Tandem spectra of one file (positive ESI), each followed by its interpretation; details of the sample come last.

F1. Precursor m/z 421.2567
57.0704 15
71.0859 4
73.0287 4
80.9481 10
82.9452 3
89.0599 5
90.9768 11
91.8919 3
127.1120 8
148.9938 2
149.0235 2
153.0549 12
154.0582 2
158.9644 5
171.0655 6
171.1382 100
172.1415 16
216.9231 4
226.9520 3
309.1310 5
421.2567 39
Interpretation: Ion C22H38NaO6+, likely [M+Na]+ of C22H38O6; structure open. A better scan would help confirm this. Retention 395 s.

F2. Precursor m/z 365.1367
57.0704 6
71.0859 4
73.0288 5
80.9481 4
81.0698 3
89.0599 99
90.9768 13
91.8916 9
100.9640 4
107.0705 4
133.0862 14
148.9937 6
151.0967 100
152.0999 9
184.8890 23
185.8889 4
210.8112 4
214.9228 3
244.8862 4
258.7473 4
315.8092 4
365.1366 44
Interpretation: [M+Na]+ of C20H22O5; best candidate, uncertain: Di(propylene glycol) dibenzoate, CC(COCC(C)OC(=O)c1ccccc1)OC(=O)c1ccccc1. This ion alone may not settle the call. Retention 398 s.

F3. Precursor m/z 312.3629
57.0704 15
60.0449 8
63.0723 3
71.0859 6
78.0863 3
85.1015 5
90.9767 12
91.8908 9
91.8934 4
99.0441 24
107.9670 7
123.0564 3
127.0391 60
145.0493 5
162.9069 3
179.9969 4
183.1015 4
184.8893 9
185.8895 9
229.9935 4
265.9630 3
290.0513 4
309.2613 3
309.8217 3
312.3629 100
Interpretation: Low-mass fragments fit 99.0441 C5H7O2+, 85.1015 C6H13+, 71.0859 C5H11+, 60.0449 C2H6NO+, 57.0704 C4H9+. Retention 399 s.

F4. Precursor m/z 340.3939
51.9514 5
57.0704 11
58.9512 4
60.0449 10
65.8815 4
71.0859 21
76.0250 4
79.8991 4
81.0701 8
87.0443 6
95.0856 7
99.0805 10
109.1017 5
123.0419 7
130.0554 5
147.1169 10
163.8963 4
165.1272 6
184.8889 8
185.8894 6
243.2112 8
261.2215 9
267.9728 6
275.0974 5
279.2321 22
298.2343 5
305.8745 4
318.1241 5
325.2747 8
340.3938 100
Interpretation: Tentative composition C23H50N+. A better scan would help confirm this. Retention 399 s.

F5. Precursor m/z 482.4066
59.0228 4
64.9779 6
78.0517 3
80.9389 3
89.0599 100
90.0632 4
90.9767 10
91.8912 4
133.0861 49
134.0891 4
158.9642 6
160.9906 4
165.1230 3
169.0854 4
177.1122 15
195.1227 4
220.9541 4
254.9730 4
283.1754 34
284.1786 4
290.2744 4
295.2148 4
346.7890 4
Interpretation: Ion C25H56NO7+, likely [M+NH4]+ of C25H52O7; structure open. Retention 398 s.
Ranked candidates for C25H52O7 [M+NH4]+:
  CCCCCCCCCCCCCOCCOCCOCCOCCOCCOCCO (0.27)
  CCCCCCCCCCCC(C)OCCOCCOCCOCCOCCOCCO (in silico) (0.08)
  other (0.65)

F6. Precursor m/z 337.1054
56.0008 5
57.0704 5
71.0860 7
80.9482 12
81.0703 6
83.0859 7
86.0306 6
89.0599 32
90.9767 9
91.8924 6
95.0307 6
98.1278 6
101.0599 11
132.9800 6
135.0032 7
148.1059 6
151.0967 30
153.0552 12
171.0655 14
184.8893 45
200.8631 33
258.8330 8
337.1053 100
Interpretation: Tentative composition C18H18NaO5+. A better scan would help confirm this. Retention 397 s.

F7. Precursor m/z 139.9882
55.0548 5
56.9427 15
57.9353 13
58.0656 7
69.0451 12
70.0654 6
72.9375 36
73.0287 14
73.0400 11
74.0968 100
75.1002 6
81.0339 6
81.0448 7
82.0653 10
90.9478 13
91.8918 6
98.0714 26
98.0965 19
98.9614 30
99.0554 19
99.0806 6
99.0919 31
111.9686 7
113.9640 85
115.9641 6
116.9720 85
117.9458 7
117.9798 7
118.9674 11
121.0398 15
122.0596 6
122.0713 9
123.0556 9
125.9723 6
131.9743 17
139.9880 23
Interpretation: Likely inorganic or metal-containing ion. Retention 396 s.

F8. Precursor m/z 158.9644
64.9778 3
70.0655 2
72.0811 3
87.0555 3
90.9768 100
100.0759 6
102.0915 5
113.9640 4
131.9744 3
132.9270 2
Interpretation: Likely inorganic or metal-containing ion. Retention 396 s.

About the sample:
Organism or sample type: Mus musculus
Mass spectrometer: Q Exactive
Material: feces
Method: C18 positive mode DDA Q Exactive
Data set: Maternal Infant Mouse Antibiotics
